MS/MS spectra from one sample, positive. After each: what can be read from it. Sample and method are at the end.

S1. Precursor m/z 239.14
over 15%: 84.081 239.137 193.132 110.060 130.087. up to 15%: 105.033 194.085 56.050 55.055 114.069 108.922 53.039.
Fragments with one fitting formula: 130.087 C6H12NO2+, 110.060 C6H8NO+, 84.081 C5H10N+, 56.050 C3H6N+, 55.055 C4H7+, 53.039 C4H5+. Possible markers: 84.081 (lysine or pipecolate immonium). Eluted at 11.3 min.

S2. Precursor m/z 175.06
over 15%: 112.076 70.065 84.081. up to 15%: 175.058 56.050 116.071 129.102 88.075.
Fragments with one fitting formula: 112.076 C6H10NO+, 70.065 C4H8N+, 56.050 C3H6N+. Possible markers: 70.065 (proline immonium). Eluted at 11.2 min.

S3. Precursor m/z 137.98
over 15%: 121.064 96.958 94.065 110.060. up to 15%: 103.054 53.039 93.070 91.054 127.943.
No annotation. Eluted at 11.4 min.

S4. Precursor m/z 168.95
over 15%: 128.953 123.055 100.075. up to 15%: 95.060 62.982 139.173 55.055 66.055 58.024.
Not annotated. Eluted at 11.6 min.

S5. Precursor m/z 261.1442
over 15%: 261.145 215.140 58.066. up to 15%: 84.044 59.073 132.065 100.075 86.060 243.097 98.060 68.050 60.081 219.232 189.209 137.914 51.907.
Fragments with one fitting formula: 132.065 C5H10NO3+, 100.075 C5H10NO+, 98.060 C5H8NO+, 86.060 C4H8NO+, 84.044 C4H6NO+, 68.050 C4H6N+, 60.081 C3H10N+, 58.066 C3H8N+. Possible markers: 84.044 (glutamate or glutamine fragment). Eluted at 11.5 min.

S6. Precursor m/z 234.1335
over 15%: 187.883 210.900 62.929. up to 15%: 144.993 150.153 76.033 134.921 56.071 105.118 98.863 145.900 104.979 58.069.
Likely inorganic or metal-containing ion. Eluted at 11.2 min.

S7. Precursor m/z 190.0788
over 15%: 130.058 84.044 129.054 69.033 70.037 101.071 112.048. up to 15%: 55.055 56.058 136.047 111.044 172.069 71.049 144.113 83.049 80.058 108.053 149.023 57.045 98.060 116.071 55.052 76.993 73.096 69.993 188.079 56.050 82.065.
Ion formula C8H13O5+; adduct and structure open. The selected precursor is its M+1 isotope peak. Eluted at 11.3 min.

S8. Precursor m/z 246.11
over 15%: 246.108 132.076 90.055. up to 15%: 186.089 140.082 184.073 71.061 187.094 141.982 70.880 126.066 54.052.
Fragments with one fitting formula: 140.082 C6H10N3O+, 126.066 C5H8N3O+, 90.055 C3H8NO2+, 71.061 C3H7N2+. Eluted at 11.3 min.

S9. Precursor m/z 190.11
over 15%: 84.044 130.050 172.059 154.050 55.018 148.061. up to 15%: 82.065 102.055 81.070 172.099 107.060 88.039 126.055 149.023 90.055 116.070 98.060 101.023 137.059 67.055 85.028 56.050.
Fragments with one fitting formula: 107.060 C6H7N2+, 82.065 C5H8N+, 81.070 C6H9+, 56.050 C3H6N+. Eluted at 11.6 min.

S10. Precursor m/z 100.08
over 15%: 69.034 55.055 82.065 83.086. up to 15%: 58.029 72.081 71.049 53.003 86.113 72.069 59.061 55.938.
Unknown. Eluted at 11.4 min.

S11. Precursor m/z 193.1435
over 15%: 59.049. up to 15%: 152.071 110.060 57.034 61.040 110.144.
Fragments with one fitting formula: 59.049 C3H7O+. Eluted at 11.3 min.

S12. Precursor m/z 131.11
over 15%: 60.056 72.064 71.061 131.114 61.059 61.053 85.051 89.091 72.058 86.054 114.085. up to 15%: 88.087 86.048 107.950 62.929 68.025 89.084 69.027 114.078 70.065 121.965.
No confident match or formula. Eluted at 11.6 min.

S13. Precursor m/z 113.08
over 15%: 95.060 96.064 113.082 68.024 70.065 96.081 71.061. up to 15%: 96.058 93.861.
Not annotated. Eluted at 11.3 min.

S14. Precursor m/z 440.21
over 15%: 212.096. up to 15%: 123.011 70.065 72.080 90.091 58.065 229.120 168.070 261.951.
Fragments with one fitting formula: 90.091 C4H12NO+, 72.080 C4H10N+, 70.065 C4H8N+, 58.065 C3H8N+. Eluted at 11.4 min.

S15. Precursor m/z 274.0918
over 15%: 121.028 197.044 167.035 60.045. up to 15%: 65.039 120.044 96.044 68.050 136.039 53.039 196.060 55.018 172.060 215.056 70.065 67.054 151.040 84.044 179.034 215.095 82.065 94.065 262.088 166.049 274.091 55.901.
Fragments with one fitting formula: 120.044 C7H6NO+, 96.044 C5H6NO+, 94.065 C6H8N+, 84.044 C4H6NO+, 70.065 C4H8N+, 68.050 C4H6N+, 67.054 C5H7+, 65.039 C5H5+, 60.045 C2H6NO+, 55.018 C3H3O+, 53.039 C4H5+. Eluted at 11.3 min.

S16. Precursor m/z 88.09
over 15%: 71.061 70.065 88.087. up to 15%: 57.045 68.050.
Unknown. Eluted at 11.5 min.

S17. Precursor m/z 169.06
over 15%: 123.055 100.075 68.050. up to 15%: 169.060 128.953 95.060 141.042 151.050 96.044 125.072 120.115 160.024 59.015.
Fragments with one fitting formula: 100.075 C5H10NO+, 95.060 C5H7N2+, 68.050 C4H6N+. Eluted at 11.3 min.

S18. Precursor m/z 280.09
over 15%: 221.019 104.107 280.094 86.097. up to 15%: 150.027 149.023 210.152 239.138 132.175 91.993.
Fragments with one fitting formula: 86.097 C5H12N+. Possible markers: 86.097 (leucine or isoleucine immonium). Eluted at 11.6 min.

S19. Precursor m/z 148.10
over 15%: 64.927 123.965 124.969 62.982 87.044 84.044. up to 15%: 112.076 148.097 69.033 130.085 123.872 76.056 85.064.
No annotation. Eluted at 11.7 min.

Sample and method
Species: Homo sapiens
Acquired on: Q Exactive
Study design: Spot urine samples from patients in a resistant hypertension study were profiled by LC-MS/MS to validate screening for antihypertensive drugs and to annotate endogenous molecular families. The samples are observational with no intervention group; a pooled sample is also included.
Clinical group: resistant hypertension patients
Material: urine
Method: pHILIC, Q Exactive, positive mode MS/MS
Extract: chloroform/methanol/water (1:3:1)
Smoking: NonSmoker
Title: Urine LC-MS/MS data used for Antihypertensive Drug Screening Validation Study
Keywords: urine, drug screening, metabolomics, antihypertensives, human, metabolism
